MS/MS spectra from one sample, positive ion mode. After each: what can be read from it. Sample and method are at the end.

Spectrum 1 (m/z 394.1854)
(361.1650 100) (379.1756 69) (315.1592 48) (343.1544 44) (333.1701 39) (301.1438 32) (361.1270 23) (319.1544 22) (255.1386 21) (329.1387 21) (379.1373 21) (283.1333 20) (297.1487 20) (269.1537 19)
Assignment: Tentative composition C20H28NO7+. (p = 0.80). RT = 383 s.
Annotated peaks: 333.1701 = C19H25O5+ (CH3NO2 lost); 329.1387 = C19H21O5+ (CH7NO2 lost); 319.1544 = C18H23O5+ (C2H5NO2 lost); 315.1592 = C19H23O4+ (CH5NO3 lost); 301.1438 = C18H21O4+ (C2H7NO3 lost); 297.1487 = C19H21O3+ (CH7NO4 lost); 283.1333 = C18H19O3+; 269.1537 = C18H21O2+; 255.1386 = C17H19O2+

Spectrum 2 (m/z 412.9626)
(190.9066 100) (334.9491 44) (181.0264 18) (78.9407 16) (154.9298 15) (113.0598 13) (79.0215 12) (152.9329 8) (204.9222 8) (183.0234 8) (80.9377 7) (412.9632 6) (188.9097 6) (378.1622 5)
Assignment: Reads as inorganic or metal-containing ion. (p = 0.80). RT = 383 s

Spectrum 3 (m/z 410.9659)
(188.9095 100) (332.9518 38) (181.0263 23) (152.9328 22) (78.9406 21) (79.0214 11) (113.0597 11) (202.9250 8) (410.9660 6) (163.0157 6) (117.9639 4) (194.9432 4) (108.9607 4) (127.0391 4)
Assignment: Reads as inorganic or metal-containing ion. (p = 0.80). RT = 384 s

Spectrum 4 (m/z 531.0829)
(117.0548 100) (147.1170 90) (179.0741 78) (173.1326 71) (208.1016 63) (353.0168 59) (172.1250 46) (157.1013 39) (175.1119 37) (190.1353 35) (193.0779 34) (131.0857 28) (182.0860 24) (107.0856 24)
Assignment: By mass alone: 173.1326 C13H17+, 157.1013 C12H13+, 147.1170 C11H15+, 131.0857 C10H11+, 117.0548 C5H9O3+, 107.0856 C8H11+. RT = 387 s

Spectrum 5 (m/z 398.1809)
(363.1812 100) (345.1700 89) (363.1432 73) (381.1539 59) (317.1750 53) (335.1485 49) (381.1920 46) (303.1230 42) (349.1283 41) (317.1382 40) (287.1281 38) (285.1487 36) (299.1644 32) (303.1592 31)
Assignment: Ion C19H28NO8+, likely [M+NH4]+ of C19H24O8; structure open. (p = 0.97). RT = 387 s.
Annotated peaks: 381.1539 = C19H25O8+ (NH3 lost); 363.1432 = C19H23O7+ (H2O + NH3 lost); 349.1283 = C18H21O7+ (CH7NO lost); 335.1485 = C18H23O6+ (CH5NO2 lost); 317.1382 = C18H21O5+ (CH7NO3 lost); 303.1592 = C18H23O4+ (CH5NO4 lost); 303.1230 = C17H19O5+ (C2H9NO3 lost); 287.1281 = C17H19O4+; 285.1487 = C18H21O3+

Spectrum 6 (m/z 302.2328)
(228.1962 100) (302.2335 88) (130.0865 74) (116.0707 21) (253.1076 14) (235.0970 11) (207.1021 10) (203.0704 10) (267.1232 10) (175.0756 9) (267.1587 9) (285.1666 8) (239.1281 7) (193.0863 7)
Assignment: Ion C16H32NO4+, likely [M+H]+ of C16H31NO4; structure open. (p = 0.77). RT = 387 s.
Annotated peaks: 302.2335 = precursor; 228.1962 = C13H26NO2+ (C3H6O2 lost); 130.0865 = C6H12NO2+; 116.0707 = C5H10NO2+

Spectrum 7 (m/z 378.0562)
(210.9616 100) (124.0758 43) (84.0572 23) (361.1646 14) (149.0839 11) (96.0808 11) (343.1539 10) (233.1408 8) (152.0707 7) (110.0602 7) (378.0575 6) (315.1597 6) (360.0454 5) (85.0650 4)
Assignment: By mass alone: 152.0707 C8H10NO2+, 124.0758 C7H10NO+, 110.0602 C6H8NO+, 96.0808 C6H10N+. Candidate ion formulas, none certain: C18H17ClNO4S+ (75% of fragment height). RT = 394 s

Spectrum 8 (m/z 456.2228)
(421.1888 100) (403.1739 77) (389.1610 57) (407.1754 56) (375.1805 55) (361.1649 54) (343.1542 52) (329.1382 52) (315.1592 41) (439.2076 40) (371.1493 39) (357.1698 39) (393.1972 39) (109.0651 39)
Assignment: Ion C22H34NO9+, likely [M+NH4]+ of C22H30O9; structure open. (p = 0.95). RT = 395 s.
Annotated peaks: 375.1805 = C21H27O6+ (CH7NO3 lost); 371.1493 = C21H23O6+ (CH11NO3 lost); 361.1649 = C20H25O6+ (C2H9NO3 lost); 357.1698 = C21H25O5+ (CH9NO4 lost); 343.1542 = C20H23O5+; 329.1382 = C19H21O5+; 315.1592 = C19H23O4+; 109.0651 = C7H9O+

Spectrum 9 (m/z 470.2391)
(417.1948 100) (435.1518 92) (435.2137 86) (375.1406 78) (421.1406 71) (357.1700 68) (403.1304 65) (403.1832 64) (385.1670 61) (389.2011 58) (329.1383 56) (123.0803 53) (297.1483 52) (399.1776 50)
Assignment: Composition C23H36NO9+; not identified further. RT = 397 s

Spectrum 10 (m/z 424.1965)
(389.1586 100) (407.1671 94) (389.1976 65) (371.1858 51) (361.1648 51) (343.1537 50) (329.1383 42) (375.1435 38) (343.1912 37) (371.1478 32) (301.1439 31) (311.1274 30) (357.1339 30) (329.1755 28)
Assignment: Ion C21H30NO8+, likely [M+NH4]+ of C21H26O8; structure open. (p = 0.93). RT = 397 s.
Annotated peaks: 375.1435 = C20H23O7+ (CH7NO lost); 361.1648 = C20H25O6+ (CH5NO2 lost); 357.1339 = C20H21O6+ (CH9NO2 lost); 343.1537 = C20H23O5+ (CH7NO3 lost); 329.1755 = C20H25O4+ (CH5NO4 lost); 329.1383 = C19H21O5+ (C2H9NO3 lost); 311.1274 = C19H19O4+; 301.1439 = C18H21O4+

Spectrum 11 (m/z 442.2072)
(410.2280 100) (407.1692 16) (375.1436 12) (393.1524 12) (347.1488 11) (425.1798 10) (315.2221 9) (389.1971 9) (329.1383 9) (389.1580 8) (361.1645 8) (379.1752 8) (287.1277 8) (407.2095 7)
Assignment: Composition C21H32NO9+; not identified further. This scan alone may not settle the call. Much of the strong signal is not assigned to this ion. RT = 405 s

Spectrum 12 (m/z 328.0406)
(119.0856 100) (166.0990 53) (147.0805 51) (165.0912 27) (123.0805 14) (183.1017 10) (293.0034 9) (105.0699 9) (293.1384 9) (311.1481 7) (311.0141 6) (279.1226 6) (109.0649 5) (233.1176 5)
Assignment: By mass alone: 123.0805 C8H11O+, 119.0856 C9H11+, 109.0649 C7H9O+, 105.0699 C8H9+. Candidate ion formulas, none certain: C14H15ClNO4S+ (74% of fragment height). RT = 405 s

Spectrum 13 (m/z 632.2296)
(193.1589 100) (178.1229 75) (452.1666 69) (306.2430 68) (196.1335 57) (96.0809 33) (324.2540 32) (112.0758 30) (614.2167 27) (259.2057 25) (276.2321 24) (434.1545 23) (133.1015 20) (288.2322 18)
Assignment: Losses from the precursor: C6H12O6 to 452.1666. By mass alone: 133.1015 C10H13+, 112.0758 C6H10NO+, 96.0809 C6H10N+. RT = 408 s

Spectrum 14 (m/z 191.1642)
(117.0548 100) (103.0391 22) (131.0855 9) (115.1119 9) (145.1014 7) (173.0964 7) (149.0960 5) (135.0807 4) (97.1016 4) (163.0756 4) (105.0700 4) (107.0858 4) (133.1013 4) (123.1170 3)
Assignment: Tentative composition C10H23O3+. This scan alone may not settle the call. Much of the strong signal is not assigned to this ion. RT = 410 s

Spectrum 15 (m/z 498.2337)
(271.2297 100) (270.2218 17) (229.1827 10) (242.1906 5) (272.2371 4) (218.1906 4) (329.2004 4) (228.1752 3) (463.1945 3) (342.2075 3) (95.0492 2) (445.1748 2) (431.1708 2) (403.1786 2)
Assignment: Composition C24H36NO10+; not identified further. This scan alone may not settle the call. (p = 0.93). RT = 410 s.
Annotated peaks: 272.2371 = C19H30N+; 271.2297 = C19H29N+•; 270.2218 = C19H28N+; 242.1906 = C17H24N+

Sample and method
Source given for the study: Ocean Environmental Samples
Instrument: Q Exactive
Method: Q Exactive LC-MS
Title: 220420 PlumesBlooms EnvMetabOrbi
Keywords: Ocean
MassIVE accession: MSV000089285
